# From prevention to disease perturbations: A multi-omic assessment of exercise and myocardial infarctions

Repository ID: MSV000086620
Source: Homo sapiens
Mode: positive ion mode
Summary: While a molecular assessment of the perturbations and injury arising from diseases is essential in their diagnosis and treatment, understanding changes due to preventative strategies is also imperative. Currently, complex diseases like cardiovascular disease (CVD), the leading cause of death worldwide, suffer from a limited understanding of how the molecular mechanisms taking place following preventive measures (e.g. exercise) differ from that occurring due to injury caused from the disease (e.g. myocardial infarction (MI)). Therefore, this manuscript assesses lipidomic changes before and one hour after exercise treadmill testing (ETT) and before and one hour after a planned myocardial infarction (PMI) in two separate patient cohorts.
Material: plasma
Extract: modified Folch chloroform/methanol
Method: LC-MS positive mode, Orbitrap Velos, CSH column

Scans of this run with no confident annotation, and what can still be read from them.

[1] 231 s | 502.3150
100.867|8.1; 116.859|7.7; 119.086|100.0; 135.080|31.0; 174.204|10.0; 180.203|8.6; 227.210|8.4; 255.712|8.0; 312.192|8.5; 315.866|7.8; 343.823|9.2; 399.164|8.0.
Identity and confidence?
Low-mass fragments fit 135.080 C9H11O+, 119.086 C9H11+. Candidate ion formulas, none certain: C29H44NO6+ 0.27. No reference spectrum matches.

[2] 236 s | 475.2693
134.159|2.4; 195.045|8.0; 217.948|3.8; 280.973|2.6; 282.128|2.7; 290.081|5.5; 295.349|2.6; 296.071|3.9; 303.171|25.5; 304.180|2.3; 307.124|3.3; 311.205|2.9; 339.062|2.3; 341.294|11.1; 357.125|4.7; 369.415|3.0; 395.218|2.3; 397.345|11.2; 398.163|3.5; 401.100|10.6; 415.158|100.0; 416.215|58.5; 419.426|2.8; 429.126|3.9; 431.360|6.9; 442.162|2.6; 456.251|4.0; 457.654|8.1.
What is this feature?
Best ion formula, uncertain: C28H35N4O3+. This scan alone may not settle the call. Some main peaks are unassigned, so the spectrum may be mixed.

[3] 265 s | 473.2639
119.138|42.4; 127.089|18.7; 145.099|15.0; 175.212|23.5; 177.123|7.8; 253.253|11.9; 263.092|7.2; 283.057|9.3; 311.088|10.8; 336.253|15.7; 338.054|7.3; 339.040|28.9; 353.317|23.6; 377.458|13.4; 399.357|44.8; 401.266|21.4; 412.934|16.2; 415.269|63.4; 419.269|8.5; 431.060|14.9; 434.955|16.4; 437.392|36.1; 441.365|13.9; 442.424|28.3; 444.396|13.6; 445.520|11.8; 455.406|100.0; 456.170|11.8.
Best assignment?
Best ion formula, uncertain: C26H37N2O6+. This scan alone may not settle the call. Some main peaks are unassigned, so the spectrum may be mixed.

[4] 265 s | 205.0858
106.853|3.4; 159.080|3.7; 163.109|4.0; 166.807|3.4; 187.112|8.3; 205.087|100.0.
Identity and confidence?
The ion is C12H13O3+. This scan alone may not settle the call.

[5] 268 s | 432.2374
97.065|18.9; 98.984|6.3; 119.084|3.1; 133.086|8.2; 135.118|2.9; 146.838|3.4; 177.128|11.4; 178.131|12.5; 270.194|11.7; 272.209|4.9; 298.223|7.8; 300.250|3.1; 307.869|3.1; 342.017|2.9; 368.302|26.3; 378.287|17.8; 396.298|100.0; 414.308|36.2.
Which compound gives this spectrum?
Low-mass fragments fit 133.086 C6H13O3+, 97.065 C6H9O+. No confident formula. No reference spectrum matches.

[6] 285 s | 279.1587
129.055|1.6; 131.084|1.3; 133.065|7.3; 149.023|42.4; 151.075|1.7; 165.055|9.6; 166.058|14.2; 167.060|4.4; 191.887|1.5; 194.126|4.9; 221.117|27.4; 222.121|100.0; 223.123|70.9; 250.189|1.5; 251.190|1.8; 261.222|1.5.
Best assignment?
Likely formula C16H22O4 ([M+H]+, ion C16H23O4+).

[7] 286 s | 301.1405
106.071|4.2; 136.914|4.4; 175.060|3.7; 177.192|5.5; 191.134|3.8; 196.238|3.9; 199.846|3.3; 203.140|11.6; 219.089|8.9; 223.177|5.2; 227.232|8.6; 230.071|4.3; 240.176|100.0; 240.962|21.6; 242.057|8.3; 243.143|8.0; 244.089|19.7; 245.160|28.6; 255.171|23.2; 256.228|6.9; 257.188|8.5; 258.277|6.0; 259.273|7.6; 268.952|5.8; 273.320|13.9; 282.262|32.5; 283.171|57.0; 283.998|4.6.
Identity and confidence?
Best ion formula, uncertain: C16H22NaO4+. Some main peaks are unassigned, so the spectrum may be mixed.

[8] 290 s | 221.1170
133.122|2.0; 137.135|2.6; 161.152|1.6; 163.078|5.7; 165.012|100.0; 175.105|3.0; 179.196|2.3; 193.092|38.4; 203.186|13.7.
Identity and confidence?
The ion is C13H17O3+. This scan alone may not settle the call. Some main peaks are unassigned, so the spectrum may be mixed.

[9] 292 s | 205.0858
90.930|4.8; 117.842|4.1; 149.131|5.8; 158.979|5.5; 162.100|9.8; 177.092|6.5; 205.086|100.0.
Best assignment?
Best ion formula, uncertain: C12H13O3+. This scan alone may not settle the call.

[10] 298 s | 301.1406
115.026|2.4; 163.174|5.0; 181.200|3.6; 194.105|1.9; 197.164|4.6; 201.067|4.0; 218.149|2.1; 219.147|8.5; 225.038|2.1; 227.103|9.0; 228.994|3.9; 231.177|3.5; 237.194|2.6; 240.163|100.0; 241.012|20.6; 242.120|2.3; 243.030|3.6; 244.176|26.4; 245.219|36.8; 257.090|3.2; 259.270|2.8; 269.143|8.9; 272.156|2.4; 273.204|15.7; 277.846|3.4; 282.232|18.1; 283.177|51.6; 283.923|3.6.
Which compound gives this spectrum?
Best ion formula, uncertain: C16H22NaO4+. This ion alone may not settle the call. Some main peaks are unassigned, so the spectrum may be mixed.

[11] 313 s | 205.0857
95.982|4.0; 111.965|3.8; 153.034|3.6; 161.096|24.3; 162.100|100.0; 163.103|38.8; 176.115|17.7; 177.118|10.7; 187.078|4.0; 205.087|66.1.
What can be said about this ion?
Best ion formula, uncertain: C12H13O3+. This scan alone may not settle the call.

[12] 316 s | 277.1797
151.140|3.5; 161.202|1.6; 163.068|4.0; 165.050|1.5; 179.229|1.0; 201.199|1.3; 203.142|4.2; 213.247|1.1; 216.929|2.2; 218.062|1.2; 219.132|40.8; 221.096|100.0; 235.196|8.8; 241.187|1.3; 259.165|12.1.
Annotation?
The ion is C17H25O3+. This scan alone may not settle the call. Some main peaks are unassigned, so the spectrum may be mixed.

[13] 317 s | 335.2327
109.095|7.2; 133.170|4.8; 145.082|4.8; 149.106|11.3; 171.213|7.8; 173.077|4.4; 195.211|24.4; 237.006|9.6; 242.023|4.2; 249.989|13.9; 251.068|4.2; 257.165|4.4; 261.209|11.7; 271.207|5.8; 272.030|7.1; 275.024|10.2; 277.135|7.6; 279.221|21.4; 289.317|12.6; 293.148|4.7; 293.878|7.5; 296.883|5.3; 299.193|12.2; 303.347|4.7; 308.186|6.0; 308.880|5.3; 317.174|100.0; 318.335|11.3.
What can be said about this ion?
Best ion formula, uncertain: C19H31N2O3+. This scan alone may not settle the call. Some main peaks are unassigned, so the spectrum may be mixed.

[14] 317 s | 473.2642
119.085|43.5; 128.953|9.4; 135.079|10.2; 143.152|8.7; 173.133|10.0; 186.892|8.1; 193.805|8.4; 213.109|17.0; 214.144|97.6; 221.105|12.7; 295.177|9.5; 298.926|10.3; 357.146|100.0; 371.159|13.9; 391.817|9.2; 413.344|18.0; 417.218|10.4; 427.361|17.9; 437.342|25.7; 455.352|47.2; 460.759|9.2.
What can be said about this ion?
Best ion formula, uncertain: C26H37N2O6+. This scan alone may not settle the call.

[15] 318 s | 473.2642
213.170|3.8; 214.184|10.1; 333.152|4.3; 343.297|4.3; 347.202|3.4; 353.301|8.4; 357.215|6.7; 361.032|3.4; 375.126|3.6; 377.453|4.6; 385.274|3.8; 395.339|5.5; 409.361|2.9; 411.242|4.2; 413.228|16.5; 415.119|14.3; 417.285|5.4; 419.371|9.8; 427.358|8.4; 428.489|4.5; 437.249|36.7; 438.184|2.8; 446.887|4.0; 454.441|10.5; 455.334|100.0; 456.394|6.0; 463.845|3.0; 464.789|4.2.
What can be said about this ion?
Best ion formula, uncertain: C26H37N2O6+. This scan alone may not settle the call. Some main peaks are unassigned, so the spectrum may be mixed.

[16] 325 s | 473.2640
119.085|7.9 C9H11+; 131.085|4.4 C10H11+; 149.014|4.6; 151.136|3.5; 161.897|3.3; 164.927|5.0; 213.113|6.1 C11H17O4+; 214.144|100.0 C11H20NO3+; 238.904|3.2; 247.171|3.3; 248.765|3.3; 280.320|3.8; 304.345|4.1; 325.249|3.8; 326.683|3.4; 357.147|16.0; 371.164|5.8; 377.270|4.0 C23H37O4+ (loss of C3N2O2); 395.800|3.3; 413.340|6.7; 427.358|5.6; 437.337|12.3; 455.351|28.2.
Identity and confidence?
Best ion formula, uncertain: C26H37N2O6+. Likely class: Carboxylic acids and derivatives. This scan alone may not settle the call.

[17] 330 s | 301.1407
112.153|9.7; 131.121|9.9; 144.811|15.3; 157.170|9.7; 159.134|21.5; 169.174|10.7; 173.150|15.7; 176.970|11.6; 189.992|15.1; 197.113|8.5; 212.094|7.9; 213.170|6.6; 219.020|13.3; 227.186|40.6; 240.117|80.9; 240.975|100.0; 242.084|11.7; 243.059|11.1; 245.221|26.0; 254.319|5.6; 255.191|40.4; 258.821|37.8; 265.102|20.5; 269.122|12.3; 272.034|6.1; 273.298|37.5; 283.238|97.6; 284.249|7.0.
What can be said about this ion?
Best ion formula, uncertain: C16H22NaO4+. This scan alone may not settle the call.

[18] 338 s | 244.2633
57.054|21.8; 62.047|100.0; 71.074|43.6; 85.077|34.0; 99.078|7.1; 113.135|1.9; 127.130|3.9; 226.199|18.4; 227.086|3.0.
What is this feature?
The ion is C15H34NO+. This scan alone may not settle the call. Some main peaks are unassigned, so the spectrum may be mixed.

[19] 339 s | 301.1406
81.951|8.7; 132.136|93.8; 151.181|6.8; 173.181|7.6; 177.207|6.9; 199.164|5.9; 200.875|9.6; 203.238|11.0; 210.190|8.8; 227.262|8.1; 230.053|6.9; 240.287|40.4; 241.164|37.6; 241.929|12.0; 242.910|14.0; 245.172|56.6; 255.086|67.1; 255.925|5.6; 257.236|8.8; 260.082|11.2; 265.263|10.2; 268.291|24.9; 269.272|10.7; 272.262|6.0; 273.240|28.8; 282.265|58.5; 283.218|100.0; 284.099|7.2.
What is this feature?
Best ion formula, uncertain: C16H22NaO4+. This scan alone may not settle the call. Some main peaks are unassigned, so the spectrum may be mixed.
